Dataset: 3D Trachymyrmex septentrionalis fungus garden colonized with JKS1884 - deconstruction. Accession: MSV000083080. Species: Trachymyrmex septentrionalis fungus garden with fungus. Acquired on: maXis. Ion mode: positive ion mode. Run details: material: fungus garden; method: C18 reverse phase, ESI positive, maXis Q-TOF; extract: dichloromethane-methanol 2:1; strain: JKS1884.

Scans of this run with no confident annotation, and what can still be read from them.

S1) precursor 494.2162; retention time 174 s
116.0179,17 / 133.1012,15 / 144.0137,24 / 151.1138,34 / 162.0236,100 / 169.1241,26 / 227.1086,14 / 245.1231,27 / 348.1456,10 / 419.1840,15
Mass differences fit C2H5NO2 to 419.1840. Likely formula C20H35N3O9S ([M+H]+, ion C20H36N3O9S+).

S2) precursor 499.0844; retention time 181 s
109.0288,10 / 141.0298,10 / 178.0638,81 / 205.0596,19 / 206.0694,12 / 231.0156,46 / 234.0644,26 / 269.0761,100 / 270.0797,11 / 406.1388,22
Reads as calcium adduct ion (CaC16H24N2O12Na+).

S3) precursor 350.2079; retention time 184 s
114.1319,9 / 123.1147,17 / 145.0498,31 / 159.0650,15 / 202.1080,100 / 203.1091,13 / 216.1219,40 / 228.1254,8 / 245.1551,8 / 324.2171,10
Tentative composition C18H28N3O4+. A better scan would help confirm this.

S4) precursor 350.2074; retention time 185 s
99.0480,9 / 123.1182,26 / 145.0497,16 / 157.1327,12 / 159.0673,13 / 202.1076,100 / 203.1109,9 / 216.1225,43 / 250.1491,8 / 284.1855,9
Tentative composition C18H28N3O4+. A better scan would help confirm this.

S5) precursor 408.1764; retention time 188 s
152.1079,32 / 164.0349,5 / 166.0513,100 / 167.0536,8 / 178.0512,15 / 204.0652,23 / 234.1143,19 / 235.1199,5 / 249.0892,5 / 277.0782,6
Tentative composition C19H26N3O7+.

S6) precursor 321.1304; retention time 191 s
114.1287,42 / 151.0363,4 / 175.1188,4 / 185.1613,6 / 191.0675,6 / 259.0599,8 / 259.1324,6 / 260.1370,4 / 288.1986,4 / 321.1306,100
Tentative composition C15H22NaO6+. A better scan would help confirm this.

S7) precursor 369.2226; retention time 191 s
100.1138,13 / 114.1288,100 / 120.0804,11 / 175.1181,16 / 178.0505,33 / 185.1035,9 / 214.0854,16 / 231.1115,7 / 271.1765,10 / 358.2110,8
Low-mass fragments fit 120.0804 C8H10N+, 114.1288 C7H16N+. Formula: undetermined. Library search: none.

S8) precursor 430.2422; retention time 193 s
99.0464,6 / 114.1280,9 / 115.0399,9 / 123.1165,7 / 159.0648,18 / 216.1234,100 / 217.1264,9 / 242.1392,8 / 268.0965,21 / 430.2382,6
[M+H]+ of C21H35NO8, probably COC(=O)CCC(=O)OCCN1C(C)(C)CC(OC(=O)CCC(=O)OC)CC1(C)C.
Ranked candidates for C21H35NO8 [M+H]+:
0.74 COC(=O)CCC(=O)OCCN1C(C)(C)CC(OC(=O)CCC(=O)OC)CC1(C)C
0.26 something else

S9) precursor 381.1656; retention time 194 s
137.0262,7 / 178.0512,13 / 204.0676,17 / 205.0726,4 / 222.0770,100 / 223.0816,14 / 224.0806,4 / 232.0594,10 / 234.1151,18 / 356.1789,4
Likely formula C18H24N2O7 ([M+H]+, ion C18H25N2O7+). Class: Carboxylic acids and derivatives.

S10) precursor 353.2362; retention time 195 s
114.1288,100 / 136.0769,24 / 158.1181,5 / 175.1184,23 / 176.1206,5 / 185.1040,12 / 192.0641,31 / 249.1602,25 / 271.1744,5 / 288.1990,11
Low-mass fragments fit 114.1288 C7H16N+. Formula: undetermined. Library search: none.

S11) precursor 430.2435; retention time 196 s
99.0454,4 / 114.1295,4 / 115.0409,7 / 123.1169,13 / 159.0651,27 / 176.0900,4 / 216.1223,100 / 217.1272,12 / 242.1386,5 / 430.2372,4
[M+H]+ of C21H35NO8, probably COC(=O)CCC(=O)OCCN1C(C)(C)CC(OC(=O)CCC(=O)OC)CC1(C)C. Class: Carboxylic acids and derivatives.
Ranked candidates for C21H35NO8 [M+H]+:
0.77 COC(=O)CCC(=O)OCCN1C(C)(C)CC(OC(=O)CCC(=O)OC)CC1(C)C
0.23 something else

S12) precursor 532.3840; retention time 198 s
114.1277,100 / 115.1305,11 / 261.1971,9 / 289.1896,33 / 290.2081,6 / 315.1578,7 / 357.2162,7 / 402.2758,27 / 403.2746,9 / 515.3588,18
Mass differences fit NH3 to 515.3588. Low-mass fragments fit 114.1277 C7H16N+. Formula: undetermined. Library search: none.

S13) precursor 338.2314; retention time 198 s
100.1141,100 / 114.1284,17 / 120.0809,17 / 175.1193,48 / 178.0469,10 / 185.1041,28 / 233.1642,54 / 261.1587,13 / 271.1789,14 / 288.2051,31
Low-mass fragments fit 120.0809 C8H10N+, 114.1284 C7H16N+. Formula: undetermined. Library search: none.

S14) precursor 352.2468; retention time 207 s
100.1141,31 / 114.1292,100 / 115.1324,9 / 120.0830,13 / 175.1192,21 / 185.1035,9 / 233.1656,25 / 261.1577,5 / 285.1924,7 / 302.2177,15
Tentative composition C20H34NO4+. A better scan would help confirm this.

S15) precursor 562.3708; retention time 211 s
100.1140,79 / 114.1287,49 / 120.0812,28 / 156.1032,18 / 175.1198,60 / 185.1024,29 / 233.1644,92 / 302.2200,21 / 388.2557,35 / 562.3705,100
Tentative composition C28H48N7O5+.

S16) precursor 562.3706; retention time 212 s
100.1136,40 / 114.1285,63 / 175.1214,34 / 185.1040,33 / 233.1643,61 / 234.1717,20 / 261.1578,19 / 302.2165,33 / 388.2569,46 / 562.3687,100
Tentative composition C28H48N7O5+.

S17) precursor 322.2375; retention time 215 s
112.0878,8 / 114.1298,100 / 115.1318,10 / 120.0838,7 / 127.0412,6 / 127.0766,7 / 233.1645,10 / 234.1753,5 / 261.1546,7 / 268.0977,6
Tentative composition C19H32NO3+. Some main peaks are unassigned, so the spectrum may be mixed.

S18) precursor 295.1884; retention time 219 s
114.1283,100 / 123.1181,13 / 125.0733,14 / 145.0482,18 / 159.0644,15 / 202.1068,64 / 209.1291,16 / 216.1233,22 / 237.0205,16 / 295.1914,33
Low-mass fragments fit 114.1283 C7H16N+. Formula: undetermined. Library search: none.

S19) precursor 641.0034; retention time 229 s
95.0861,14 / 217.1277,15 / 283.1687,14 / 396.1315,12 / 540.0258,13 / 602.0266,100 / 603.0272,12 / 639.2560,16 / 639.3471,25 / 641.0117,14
Low-mass fragments fit 95.0861 C7H11+. Formula: undetermined. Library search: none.

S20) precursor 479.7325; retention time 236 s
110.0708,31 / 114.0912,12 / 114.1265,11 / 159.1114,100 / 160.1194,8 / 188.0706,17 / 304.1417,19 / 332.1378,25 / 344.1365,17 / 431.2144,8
Low-mass fragments fit 110.0708 C5H8N3+. Formula: undetermined. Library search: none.

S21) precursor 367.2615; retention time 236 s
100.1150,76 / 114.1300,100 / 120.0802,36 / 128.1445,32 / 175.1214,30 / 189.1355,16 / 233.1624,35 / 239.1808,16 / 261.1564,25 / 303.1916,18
Low-mass fragments fit 128.1445 C8H18N+, 120.0802 C8H10N+. Formula: undetermined. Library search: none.

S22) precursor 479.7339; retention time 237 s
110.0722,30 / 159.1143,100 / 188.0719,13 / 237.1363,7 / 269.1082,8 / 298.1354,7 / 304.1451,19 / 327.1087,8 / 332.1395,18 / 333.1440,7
Formula: undetermined. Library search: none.

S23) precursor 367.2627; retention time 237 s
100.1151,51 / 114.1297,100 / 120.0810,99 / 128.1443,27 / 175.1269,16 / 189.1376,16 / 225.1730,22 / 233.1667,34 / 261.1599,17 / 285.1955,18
Low-mass fragments fit 128.1443 C8H18N+, 120.0810 C8H10N+. Formula: undetermined. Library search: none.

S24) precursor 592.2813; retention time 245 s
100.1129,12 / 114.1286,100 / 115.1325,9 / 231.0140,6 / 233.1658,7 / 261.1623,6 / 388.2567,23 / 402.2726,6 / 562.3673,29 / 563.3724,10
Low-mass fragments fit 114.1286 C7H16N+, 100.1129 C6H14N+. Formula: undetermined. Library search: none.

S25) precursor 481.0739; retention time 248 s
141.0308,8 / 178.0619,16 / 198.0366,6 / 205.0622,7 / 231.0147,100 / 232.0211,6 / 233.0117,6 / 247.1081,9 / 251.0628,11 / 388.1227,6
Likely formula C20H20N2O8S2 ([M+H]+, ion C20H21N2O8S2+).
Ranked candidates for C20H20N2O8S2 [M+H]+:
0.17 Gliovirin, COc1ccc(C2SSC34CC56OC5C=CC(O)C6ON3C(=O)C2NC4=O)c(O)c1OC
0.06 COc1ccc(C2SC3NC(=O)C4(CC56OC5C=CC(O)C6ON4C3=O)S2)c(O)c1OC
0.77 something else

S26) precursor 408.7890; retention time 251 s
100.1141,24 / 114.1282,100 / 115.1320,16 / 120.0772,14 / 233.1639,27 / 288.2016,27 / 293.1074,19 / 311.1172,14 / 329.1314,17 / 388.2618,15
Low-mass fragments fit 114.1282 C7H16N+. Formula: undetermined. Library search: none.

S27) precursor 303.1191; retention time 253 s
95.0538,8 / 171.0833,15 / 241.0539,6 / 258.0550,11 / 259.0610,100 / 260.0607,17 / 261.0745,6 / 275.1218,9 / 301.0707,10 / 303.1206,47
Tentative composition C15H20NaO5+. A better scan would help confirm this. Some main peaks are unassigned, so the spectrum may be mixed.

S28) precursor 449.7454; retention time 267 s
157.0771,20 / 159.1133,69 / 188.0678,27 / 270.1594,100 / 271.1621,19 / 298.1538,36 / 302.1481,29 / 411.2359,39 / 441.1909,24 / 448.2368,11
Low-mass fragments fit 159.1133 C7H15N2O2+. Formula: undetermined. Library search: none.

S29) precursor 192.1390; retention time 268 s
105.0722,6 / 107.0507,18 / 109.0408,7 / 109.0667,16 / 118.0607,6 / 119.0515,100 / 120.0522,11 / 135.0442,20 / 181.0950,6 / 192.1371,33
Composition C12H18NO+; not identified further. Some main peaks are unassigned, so the spectrum may be mixed.

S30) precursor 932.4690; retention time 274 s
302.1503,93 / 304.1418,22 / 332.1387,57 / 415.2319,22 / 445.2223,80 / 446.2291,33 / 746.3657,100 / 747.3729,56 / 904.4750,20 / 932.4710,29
Mass differences fit CO to 904.4750. Formula: undetermined. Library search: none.

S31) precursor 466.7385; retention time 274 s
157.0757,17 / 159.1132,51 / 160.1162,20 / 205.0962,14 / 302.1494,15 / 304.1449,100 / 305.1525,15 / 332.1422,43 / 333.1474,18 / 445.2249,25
Low-mass fragments fit 159.1132 C7H15N2O2+, 157.0757 C10H9N2+. Formula: undetermined. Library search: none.

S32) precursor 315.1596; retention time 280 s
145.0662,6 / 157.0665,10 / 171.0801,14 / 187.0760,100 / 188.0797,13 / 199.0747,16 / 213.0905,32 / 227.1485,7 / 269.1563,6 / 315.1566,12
[M+H]+ of C19H22O4; best candidate, uncertain: CC(=O)c1ccc2c(c1)C(=O)CC1C(C)(C(=O)O)CCCC21C. Class: Prenol lipids.
Ranked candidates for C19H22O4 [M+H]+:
0.59 CC(=O)c1ccc2c(c1)C(=O)CC1C(C)(C(=O)O)CCCC21C
0.41 something else

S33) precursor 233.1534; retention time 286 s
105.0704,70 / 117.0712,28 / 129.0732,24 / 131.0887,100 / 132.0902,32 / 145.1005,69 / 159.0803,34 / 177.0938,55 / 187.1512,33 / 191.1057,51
Tentative composition C15H21O2+. This ion alone may not settle the call.

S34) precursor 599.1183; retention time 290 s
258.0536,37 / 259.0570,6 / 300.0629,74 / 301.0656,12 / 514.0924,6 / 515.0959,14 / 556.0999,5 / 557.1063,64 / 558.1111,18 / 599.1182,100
Tentative composition C32H23O12+. Class: Naphthopyrans.
